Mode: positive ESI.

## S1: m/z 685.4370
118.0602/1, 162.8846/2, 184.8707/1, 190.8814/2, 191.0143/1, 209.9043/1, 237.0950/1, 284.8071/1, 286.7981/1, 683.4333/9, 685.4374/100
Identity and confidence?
Ion formula C42H63NaO4P+; adduct and structure open. This ion alone may not settle the call. Retention 7.1 min.

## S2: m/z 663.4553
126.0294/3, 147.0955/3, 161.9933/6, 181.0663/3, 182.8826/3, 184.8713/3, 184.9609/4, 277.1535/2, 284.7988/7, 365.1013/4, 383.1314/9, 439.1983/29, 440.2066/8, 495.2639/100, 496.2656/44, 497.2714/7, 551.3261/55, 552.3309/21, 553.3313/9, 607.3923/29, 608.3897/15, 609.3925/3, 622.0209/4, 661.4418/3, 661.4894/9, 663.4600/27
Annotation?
Ion formula probably C42H64O4P+. This spectrum alone may not be enough to confirm it. Estimated probability 0.70. Retention 7.1 min.
Peak assignments: 495.2639 C30H40O4P+; 551.3261 C34H48O4P+; 607.3923 C38H56O4P+; 663.4600 precursor

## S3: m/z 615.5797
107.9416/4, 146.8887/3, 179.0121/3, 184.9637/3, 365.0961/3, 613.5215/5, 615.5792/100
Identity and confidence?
Likely inorganic or metal-containing ion. Estimated probability 0.65. Retention 7.5 min.

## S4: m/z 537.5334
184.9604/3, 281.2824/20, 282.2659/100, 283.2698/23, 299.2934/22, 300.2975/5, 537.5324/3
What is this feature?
Candidate ion formulas, none certain: C34H69N2O2+ 0.10. Retention 8.7 min.

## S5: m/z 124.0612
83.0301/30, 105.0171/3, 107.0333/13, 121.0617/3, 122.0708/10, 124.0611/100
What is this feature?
Precursor loses NH3 to 107.0333. Retention 9.3 min.

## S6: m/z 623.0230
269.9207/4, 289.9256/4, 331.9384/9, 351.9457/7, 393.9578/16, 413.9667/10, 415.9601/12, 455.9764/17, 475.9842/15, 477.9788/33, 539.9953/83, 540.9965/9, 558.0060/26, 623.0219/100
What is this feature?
Likely inorganic or metal-containing ion. Estimated probability 0.80. Retention 10.0 min.

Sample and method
MS platform: impact HD
Run details: method: C18 reversed phase, positive ESI, Q-TOF (impact HD); run type: blank
Study: Amycolatopsis sp AA4 - small dataset
